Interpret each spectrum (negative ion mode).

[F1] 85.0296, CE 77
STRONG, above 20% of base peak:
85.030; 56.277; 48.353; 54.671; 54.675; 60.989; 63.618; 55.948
Ion formula C4H5O2-; adduct and structure open. This scan alone may not settle the call. Some main peaks are unassigned, so the spectrum may be mixed. Eluted at 557 s.

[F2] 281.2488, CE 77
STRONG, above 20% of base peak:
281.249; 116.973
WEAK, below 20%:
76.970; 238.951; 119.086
Ion formula C18H33O2-; adduct and structure open. The spectrum may be mixed. Eluted at 557 s.

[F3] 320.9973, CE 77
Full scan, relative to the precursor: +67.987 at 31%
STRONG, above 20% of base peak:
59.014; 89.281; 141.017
Likely salt cluster ion: C8H12O8Na2K-. Eluted at 557 s.

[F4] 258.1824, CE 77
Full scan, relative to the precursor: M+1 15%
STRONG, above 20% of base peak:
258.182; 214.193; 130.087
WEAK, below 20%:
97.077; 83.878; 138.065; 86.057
[M-H]- of C12H25N3O3; a weak lead is H-Lys-Leu-OH, CC(C)CC(NC(=O)C(N)CCCCN)C(=O)O or something close to it. Class: Carboxylic acids and derivatives. Eluted at 557 s.
Candidates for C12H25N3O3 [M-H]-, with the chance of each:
0.17 H-Lys-Leu-OH, CC(C)CC(NC(=O)C(N)CCCCN)C(=O)O
0.06 Lysyl-Isoleucine, CCC(C)C(NC(=O)C(N)CCCCN)C(=O)O
0.77 none of these
Fragment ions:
258.182 C12H24N3O3- precursor
214.193 C11H24N3O- (loss of CO2)
130.087 C6H12NO2- (loss of C6H12N2O)
97.077 C5H9N2- (loss of C7H15NO3)

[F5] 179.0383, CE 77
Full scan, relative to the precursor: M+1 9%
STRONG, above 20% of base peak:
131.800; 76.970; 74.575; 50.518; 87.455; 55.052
Tentative composition C6H11O4S-. This scan alone may not settle the call. Eluted at 558 s.

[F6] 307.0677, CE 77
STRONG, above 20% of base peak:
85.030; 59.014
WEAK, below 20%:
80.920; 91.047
Tentative composition C11H15O10-. Eluted at 558 s.
Candidates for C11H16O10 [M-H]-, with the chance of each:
0.11 diacetyl 2-(2,3-dihydroxypropoxy)-3-hydroxybutanedioate, CC(=O)OC(=O)C(O)C(OCC(O)CO)C(=O)OC(C)=O
0.04 C=C(CC(=O)O)C(=O)OC(C(=O)O)C(O)C(O)C(O)CO
0.03 CC(=O)OC(C(=O)O)C(OC(C)=O)C(=O)OC(CO)CO
0.82 none of these
Fragment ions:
85.030 C4H5O2-
59.014 C2H3O2-

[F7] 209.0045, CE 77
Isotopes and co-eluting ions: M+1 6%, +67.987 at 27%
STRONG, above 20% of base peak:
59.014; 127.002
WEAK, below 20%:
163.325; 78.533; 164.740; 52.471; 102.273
Likely salt cluster ion: C5H7O6Na2-. Eluted at 558 s.

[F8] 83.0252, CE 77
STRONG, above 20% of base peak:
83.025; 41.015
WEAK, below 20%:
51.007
Ion formula C3H3N2O-; adduct and structure open. This scan alone may not settle the call. Eluted at 558 s.

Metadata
Sample origin: Escherichia coli
Instrument: Thermo Orbitrap Exploris 240
Material: bacterial cell pellet
Time: 4 h
Dose: 4x MIC
Strain: clinical isolate
Data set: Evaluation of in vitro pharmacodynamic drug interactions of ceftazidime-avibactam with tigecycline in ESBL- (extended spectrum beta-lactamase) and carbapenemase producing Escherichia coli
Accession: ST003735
